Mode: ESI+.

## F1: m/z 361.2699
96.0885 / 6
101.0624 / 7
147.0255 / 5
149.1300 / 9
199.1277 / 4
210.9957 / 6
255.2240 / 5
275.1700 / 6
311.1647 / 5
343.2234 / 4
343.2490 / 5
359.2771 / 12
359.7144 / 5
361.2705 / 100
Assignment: Best ion formula, uncertain: C21H38NaO3+. This ion alone may not settle the call. RT 406 s.

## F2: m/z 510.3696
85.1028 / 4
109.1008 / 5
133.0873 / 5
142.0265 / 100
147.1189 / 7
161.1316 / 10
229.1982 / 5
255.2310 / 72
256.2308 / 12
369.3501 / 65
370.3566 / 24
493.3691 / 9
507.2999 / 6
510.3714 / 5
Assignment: Tentatively CC(C)CCCC(C)C1CCC2C3CC=C4CC(OP(=O)(O)OCCN)CCC4(C)C3CCC12C or a related isomer (C29H52NO4P, [M+H]+). Class: Steroids and steroid derivatives. RT 420 s.
Chance of each structure for C29H52NO4P [M+H]+: CC(C)CCCC(C)C1CCC2C3CC=C4CC(OP(=O)(O)OCCN)CCC4(C)C3CCC12C 16% | none of these 84%
Peak formulas, by exact mass: 510.3714 = precursor | 369.3501 = C27H45+ | 161.1316 = C12H17+ | 142.0265 = C2H9NO4P+ | 109.1008 = C8H13+

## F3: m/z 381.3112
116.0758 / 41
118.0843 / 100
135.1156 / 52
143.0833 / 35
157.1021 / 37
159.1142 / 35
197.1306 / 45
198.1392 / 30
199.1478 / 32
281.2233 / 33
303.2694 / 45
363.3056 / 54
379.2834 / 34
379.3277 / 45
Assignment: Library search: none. No confident formula. By mass alone: 157.1021 C12H13+. RT 452 s.

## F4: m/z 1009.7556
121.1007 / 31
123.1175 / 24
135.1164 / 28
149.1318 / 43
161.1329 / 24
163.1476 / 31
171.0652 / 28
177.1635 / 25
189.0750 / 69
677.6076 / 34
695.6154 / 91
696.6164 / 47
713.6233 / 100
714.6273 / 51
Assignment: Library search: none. No confident formula. By mass alone: 163.1476 C12H19+, 161.1329 C12H17+, 149.1318 C11H17+, 135.1164 C10H15+, 123.1175 C9H15+, 121.1007 C9H13+. RT 390 s.

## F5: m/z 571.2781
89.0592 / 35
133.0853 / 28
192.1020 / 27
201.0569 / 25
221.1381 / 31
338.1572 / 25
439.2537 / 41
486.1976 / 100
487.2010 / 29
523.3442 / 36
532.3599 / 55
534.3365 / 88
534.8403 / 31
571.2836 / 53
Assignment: The ion is C34H39N2O6+. A better scan would help confirm this. RT 361 s.

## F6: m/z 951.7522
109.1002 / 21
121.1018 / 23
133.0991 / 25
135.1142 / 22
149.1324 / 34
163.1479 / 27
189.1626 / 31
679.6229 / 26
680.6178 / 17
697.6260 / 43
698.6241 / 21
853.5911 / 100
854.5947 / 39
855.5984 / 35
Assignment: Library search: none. No confident formula. By mass alone: 163.1479 C12H19+, 149.1324 C11H17+, 121.1018 C9H13+. RT 393 s.

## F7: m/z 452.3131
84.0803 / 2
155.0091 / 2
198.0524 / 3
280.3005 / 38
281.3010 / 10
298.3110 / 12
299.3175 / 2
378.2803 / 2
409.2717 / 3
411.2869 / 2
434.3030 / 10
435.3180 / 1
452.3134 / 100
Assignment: Tentatively the lipid LPE O-17:1 (C22H46NO6P, [M+H]+). RT 369 s.
Peak formulas, by exact mass: 452.3134 = precursor | 434.3030 = C22H45NO5P+ loss of H2O | 411.2869 = C20H44O6P+ loss of C2H3N | 409.2717 = C20H42O6P+ loss of C2H5N | 298.3110 = C19H40NO+ | 280.3005 = C19H38N+ | 198.0524 = C5H13NO5P+ | 84.0803 = C5H10N+

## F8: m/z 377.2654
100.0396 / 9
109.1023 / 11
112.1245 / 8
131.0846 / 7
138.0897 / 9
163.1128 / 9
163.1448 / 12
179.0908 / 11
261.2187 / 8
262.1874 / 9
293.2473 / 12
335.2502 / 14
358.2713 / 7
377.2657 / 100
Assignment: Best ion formula, uncertain: C21H38NaO4+. This ion alone may not settle the call. RT 445 s.

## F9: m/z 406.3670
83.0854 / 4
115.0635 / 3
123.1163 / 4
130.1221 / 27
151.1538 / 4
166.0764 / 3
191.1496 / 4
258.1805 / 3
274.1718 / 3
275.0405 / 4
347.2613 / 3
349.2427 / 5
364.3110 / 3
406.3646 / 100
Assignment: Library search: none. Formula candidates: C26H48NO2+ (36% of fragment height). By mass alone: 123.1163 C9H15+, 83.0854 C6H11+. RT 403 s.

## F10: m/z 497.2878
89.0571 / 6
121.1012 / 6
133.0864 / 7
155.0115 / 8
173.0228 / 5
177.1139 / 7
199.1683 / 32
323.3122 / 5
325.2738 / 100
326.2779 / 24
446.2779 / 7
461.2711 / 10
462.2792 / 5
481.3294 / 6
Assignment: Likely the lipid LPG 17:1 (C23H45O9P, [M+H]+). RT 340 s.
Peak formulas, by exact mass: 325.2738 = C20H37O3+ | 199.1683 = C12H23O2+ | 133.0864 = C6H13O3+ | 121.1012 = C9H13+

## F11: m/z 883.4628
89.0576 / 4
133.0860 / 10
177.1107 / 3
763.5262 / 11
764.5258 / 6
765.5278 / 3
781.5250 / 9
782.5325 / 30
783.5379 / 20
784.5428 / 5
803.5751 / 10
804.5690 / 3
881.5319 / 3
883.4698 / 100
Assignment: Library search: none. No confident formula. By mass alone: 133.0860 C6H13O3+. RT 357 s.

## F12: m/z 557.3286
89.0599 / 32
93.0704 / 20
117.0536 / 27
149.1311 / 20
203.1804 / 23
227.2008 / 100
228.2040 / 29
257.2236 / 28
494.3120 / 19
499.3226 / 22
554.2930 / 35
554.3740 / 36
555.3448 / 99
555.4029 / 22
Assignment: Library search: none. No confident formula. By mass alone: 117.0536 C5H9O3+, 93.0704 C7H9+, 89.0599 C4H9O2+. RT 404 s.

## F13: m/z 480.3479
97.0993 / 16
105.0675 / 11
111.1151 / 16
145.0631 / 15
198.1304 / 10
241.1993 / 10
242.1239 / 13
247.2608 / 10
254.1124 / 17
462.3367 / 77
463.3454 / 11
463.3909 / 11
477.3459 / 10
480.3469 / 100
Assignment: Best ion formula, uncertain: C31H46NO3+. RT 467 s.

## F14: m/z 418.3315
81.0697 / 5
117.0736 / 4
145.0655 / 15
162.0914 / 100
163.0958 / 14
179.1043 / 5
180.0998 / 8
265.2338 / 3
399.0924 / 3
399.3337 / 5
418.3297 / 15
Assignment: C26H44NO3+; most likely C26H43NO3 as [M+H]+. No structure assigned. A better scan would help confirm this. RT 439 s.
Peak formulas, by exact mass: 418.3297 = precursor | 162.0914 = C10H12NO+ | 145.0655 = C10H9O+ | 81.0697 = C6H9+

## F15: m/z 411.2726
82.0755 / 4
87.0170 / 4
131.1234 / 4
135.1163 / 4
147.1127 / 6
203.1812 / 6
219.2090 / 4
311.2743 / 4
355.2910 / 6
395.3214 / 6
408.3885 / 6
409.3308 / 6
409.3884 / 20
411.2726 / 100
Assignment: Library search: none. No confident formula. By mass alone: 147.1127 C6H15N2O2+, 135.1163 C10H15+. RT 451 s.

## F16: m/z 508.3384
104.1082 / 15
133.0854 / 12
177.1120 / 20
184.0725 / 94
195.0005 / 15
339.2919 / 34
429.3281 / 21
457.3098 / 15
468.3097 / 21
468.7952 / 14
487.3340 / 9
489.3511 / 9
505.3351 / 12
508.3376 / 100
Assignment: Tentatively the lipid LPC 17:1 (C25H50NO7P, [M+H]+). RT 345 s.
Peak formulas, by exact mass: 508.3376 = precursor | 468.3097 = C22H47NO7P+ loss of C3H4 | 339.2919 = C24H37N+• | 184.0725 = C5H15NO4P+

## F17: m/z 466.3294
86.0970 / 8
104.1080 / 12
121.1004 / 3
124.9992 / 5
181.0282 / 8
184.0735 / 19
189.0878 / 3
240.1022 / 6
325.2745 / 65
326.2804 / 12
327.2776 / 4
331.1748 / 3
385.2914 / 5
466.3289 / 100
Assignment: C23H49NO6P+; most likely C23H48NO6P as [M+H]+. No structure assigned. Class: Glycerophospholipids. RT 339 s.
Peak formulas, by exact mass: 466.3289 = precursor | 325.2745 = C20H37O3+ | 184.0735 = C5H15NO4P+ | 124.9992 = C2H6O4P+ | 121.1004 = C9H13+ | 86.0970 = C5H12N+

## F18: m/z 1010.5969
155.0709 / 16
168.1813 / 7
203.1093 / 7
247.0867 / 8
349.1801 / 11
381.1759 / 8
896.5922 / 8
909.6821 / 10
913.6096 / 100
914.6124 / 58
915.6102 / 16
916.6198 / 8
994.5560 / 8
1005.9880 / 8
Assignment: Best ion formula, uncertain: C46H94NO18P2+. This ion alone may not settle the call. RT 342 s.

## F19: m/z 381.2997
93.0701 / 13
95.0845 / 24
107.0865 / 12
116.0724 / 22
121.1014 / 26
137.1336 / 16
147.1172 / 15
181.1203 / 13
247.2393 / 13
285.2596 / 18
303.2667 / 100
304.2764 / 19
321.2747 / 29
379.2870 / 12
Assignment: Best ion formula, uncertain: C23H41O4+. RT 442 s.
Chance of each structure for C23H40O4 [M+H]+: Persin, CCCCCC=CCC=CCCCCCCCC(=O)CC(O)COC(C)=O 14% | COC(=O)C1(C)CCCC2(C)C3CCC(C(C)C)C(CO)C3C(CO)CC12 6% | none of these 80%
Peak formulas, by exact mass: 304.2764 = C21H36O+• | 303.2667 = C21H35O+ loss of C2H6O3 | 147.1172 = C11H15+ | 121.1014 = C9H13+ | 95.0845 = C7H11+ | 93.0701 = C7H9+

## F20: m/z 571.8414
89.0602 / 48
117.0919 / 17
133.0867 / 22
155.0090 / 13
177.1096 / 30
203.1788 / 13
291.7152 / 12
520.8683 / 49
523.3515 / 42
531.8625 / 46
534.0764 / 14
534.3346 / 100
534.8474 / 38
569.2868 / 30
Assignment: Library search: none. No confident formula. By mass alone: 133.0867 C6H13O3+, 117.0919 C6H13O2+, 89.0602 C4H9O2+. RT 342 s.

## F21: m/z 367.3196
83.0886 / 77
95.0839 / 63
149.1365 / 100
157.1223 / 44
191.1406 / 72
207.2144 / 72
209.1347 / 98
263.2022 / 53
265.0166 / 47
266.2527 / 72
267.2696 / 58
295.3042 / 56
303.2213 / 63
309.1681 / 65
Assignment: Best ion formula, uncertain: C23H43O3+. A better scan would help confirm this. RT 460 s.

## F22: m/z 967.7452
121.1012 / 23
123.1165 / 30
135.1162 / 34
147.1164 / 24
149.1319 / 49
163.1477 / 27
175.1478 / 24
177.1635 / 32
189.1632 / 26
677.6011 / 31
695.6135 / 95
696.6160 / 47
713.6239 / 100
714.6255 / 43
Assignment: Best ion formula, uncertain: C56H103O12+. RT 366 s.
Peak formulas, by exact mass: 695.6135 = C43H83O6+ | 189.1632 = C14H21+ | 177.1635 = C13H21+ | 175.1478 = C13H19+ | 163.1477 = C12H19+ | 149.1319 = C11H17+ | 147.1164 = C11H15+ | 135.1162 = C10H15+ | 123.1165 = C9H15+ | 121.1012 = C9H13+

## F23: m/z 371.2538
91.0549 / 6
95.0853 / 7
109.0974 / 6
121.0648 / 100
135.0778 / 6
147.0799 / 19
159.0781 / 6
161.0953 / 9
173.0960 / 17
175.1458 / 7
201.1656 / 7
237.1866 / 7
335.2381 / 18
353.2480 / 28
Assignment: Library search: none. No confident formula. By mass alone: 95.0853 C7H11+, 91.0549 C7H7+. RT 337 s.

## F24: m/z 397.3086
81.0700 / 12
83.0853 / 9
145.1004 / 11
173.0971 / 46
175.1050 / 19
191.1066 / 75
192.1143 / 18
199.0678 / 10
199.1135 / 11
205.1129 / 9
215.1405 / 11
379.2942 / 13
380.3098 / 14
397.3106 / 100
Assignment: Best ion formula, uncertain: C27H41O2+. RT 430 s.

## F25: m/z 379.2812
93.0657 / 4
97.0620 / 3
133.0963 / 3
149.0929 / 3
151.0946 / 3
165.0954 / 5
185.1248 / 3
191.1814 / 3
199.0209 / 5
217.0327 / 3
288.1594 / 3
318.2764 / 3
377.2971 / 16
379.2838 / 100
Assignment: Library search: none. No confident formula. By mass alone: 133.0963 C5H13N2O2+. RT 462 s.

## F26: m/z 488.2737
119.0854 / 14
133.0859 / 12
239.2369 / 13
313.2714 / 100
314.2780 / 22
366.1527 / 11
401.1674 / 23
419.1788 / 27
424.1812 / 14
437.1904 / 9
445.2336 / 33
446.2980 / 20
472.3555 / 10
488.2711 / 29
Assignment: Best ion formula, uncertain: C22H44NNaO7P+. This ion alone may not settle the call. RT 344 s.

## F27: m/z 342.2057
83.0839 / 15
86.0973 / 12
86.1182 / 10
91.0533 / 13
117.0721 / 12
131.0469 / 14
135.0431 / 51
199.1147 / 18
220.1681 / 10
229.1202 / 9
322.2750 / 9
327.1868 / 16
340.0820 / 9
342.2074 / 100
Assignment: Best ion formula, uncertain: C21H28NO3+. RT 361 s.

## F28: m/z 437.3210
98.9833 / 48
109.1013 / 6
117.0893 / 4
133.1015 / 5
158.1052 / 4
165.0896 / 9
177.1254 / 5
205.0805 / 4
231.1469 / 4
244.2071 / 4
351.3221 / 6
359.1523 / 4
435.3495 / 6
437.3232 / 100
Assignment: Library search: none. No confident formula. Precursor loses C3H2O3 to 351.3221. By mass alone: 133.1015 C10H13+, 109.1013 C8H13+. RT 466 s.

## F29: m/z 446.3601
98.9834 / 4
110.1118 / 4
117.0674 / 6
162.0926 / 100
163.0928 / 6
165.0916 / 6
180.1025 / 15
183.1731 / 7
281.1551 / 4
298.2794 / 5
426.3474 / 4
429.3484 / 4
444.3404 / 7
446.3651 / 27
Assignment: The ion is C28H48NO3+. A better scan would help confirm this. RT 471 s.

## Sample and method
Species: Homo sapiens
Acquired on: maXis impact HD
Study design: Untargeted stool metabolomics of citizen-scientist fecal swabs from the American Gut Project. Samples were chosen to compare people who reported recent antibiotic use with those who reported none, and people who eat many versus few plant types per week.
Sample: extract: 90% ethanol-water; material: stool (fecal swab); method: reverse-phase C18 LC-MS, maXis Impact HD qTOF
Project: American Gut Phase 1 - Metabolomics
Repository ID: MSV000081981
